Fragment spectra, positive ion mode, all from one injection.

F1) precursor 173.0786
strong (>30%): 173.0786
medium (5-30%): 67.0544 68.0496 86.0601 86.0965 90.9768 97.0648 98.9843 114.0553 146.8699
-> Small ions: 114.0553 C5H8NO2+, 68.0496 C4H6N+. Formula: undetermined. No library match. tR 19.1 min.

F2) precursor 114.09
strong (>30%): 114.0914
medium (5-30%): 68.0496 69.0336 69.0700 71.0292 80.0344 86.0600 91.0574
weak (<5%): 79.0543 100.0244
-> Small ions: 86.0600 C4H8NO+, 69.0700 C5H9+, 69.0336 C4H5O+, 68.0496 C4H6N+. Formula: undetermined. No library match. tR 19.1 min.

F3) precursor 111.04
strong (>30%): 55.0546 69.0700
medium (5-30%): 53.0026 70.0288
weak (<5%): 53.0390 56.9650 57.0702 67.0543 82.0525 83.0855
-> Formula: undetermined. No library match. tR 19.0 min.

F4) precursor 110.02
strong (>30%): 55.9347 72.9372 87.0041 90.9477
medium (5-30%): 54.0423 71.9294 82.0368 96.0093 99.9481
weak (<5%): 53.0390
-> Reads as inorganic or metal-containing ion. Confidence 0.80. tR 18.9 min.

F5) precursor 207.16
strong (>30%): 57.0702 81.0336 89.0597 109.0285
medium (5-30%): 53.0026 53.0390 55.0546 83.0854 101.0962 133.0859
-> Small ions: 133.0859 C6H13O3+, 101.0962 C6H13O+, 89.0597 C4H9O2+, 57.0702 C4H9+. Possible markers: 89.0597 (polyethylene glycol unit). Formula: undetermined. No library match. tR 18.9 min.

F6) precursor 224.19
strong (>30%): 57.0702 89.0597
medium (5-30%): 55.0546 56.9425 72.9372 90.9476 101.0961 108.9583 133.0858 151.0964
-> Formula: undetermined. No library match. tR 19.6 min.

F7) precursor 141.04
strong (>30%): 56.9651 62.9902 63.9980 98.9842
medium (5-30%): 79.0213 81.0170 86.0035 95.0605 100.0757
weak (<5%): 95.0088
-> Formula: undetermined. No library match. tR 18.9 min.

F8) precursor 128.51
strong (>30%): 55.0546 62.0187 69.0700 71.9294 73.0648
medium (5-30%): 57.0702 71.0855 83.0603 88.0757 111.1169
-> Formula: undetermined. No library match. tR 18.5 min.

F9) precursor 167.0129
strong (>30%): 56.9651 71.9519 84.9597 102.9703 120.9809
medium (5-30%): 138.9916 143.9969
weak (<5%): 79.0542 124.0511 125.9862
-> Likely calcium adduct ion: CaC5H7N2O2+. Confidence 0.75. tR 19.1 min.

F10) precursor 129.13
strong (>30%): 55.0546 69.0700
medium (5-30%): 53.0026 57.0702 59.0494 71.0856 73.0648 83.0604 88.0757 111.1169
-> Formula: undetermined. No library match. tR 19.5 min.

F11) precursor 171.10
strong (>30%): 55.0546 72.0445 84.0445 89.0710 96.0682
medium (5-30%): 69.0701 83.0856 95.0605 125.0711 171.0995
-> Small ions: 125.0711 C6H9N2O+, 95.0605 C5H7N2+, 83.0856 C6H11+, 69.0701 C5H9+, 55.0546 C4H7+. Formula: undetermined. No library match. tR 19.5 min.

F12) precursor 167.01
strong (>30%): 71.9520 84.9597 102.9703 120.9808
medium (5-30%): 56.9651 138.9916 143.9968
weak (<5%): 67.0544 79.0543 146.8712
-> Reads as inorganic or metal-containing ion. Confidence 0.80. tR 18.5 min.

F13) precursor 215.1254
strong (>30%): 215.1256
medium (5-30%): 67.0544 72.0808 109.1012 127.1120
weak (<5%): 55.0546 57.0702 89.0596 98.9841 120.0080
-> Small ions: 89.0596 C4H9O2+, 72.0808 C4H10N+, 57.0702 C4H9+. Possible markers: 89.0596 (polyethylene glycol unit). Formula: undetermined. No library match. tR 18.9 min.

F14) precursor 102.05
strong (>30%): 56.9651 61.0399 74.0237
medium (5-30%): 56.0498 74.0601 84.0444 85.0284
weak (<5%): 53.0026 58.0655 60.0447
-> Formula: undetermined. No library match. tR 19.3 min.

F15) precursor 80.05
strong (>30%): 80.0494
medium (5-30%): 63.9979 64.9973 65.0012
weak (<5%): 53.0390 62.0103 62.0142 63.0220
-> Small ions: 53.0390 C4H5+. Formula: undetermined. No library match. tR 19.6 min.

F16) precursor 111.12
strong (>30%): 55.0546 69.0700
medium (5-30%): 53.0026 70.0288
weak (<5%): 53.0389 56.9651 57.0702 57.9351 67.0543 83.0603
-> Formula: undetermined. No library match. tR 19.0 min.

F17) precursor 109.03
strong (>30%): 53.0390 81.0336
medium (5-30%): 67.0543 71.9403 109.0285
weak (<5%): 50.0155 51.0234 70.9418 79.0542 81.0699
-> Small ions: 81.0336 C5H5O+, 53.0390 C4H5+. Formula: undetermined. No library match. tR 19.1 min.

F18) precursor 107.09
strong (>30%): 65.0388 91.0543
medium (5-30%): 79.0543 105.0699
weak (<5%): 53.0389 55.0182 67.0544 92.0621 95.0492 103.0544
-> Formula: undetermined. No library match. tR 18.9 min.

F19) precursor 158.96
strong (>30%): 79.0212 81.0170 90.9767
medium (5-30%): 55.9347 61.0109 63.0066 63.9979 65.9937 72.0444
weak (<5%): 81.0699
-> Reads as inorganic or metal-containing ion. This scan alone may not settle the call. Confidence 0.78. tR 19.3 min.

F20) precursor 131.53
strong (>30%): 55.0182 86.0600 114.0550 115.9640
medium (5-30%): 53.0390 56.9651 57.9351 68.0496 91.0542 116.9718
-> Formula: undetermined. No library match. tR 18.8 min.

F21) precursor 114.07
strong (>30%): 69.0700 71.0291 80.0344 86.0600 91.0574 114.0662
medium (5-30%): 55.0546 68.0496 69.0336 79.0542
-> Formula: undetermined. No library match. tR 19.1 min.

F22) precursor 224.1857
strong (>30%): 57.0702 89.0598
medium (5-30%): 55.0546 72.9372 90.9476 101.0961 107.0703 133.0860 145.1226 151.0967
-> Small ions: 151.0967 C6H15O4+, 107.0703 C4H11O3+. Formula: undetermined. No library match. tR 18.8 min.

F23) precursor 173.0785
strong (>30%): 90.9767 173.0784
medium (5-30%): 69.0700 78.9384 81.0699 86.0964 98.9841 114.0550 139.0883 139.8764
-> Small ions: 114.0550 C5H8NO2+. Formula: undetermined. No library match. tR 19.6 min.

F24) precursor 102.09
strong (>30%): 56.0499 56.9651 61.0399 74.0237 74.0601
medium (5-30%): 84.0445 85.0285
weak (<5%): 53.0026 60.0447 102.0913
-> Small ions: 74.0601 C3H8NO+, 56.0499 C3H6N+. Formula: undetermined. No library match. tR 18.8 min.

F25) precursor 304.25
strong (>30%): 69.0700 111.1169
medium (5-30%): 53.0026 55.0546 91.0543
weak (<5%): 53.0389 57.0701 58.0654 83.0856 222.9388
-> Small ions: 111.1169 C8H15+, 91.0543 C7H7+, 69.0700 C5H9+, 55.0546 C4H7+. Formula: undetermined. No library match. tR 18.4 min.

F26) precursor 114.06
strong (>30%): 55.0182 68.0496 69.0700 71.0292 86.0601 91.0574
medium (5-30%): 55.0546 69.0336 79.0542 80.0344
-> Formula: undetermined. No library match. tR 18.5 min.

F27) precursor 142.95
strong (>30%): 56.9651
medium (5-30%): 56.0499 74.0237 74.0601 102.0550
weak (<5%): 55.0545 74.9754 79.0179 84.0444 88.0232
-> Formula: undetermined. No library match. tR 18.9 min.

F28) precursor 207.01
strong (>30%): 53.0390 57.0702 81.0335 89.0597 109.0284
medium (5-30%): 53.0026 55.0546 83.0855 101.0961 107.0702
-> Small ions: 109.0284 C6H5O2+, 81.0335 C5H5O+, 53.0390 C4H5+. Formula: undetermined. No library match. tR 18.6 min.

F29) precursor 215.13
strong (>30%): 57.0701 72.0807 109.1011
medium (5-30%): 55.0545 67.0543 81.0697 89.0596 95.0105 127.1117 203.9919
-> Small ions: 109.1011 C8H13+, 81.0697 C6H9+, 72.0807 C4H10N+, 67.0543 C5H7+, 57.0701 C4H9+, 55.0545 C4H7+. Formula: undetermined. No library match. tR 19.1 min.

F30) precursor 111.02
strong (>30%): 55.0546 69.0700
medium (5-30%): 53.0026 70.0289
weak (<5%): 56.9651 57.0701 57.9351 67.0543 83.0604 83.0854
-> Formula: undetermined. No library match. tR 18.9 min.

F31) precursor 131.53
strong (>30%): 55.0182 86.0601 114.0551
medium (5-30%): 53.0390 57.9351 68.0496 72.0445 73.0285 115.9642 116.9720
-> Formula: undetermined. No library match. tR 18.4 min.

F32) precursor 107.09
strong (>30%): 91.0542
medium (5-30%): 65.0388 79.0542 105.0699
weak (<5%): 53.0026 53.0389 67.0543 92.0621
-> Formula: undetermined. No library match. tR 18.5 min.

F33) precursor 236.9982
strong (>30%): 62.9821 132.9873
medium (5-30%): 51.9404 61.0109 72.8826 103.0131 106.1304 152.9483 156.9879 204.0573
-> Reads as inorganic or metal-containing ion. Confidence 0.80. tR 19.3 min.

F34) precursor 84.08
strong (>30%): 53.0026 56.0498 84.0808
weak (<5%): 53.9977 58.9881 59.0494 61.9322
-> Small ions: 56.0498 C3H6N+. Formula: undetermined. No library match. tR 19.1 min.

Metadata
MS platform: Q Exactive
This injection: material: metabolite standard mixture 3 (sugars, organic acids, phosphates, nucleotides); method: MS/MS fragmentation, positive mode; run type: standard
Project: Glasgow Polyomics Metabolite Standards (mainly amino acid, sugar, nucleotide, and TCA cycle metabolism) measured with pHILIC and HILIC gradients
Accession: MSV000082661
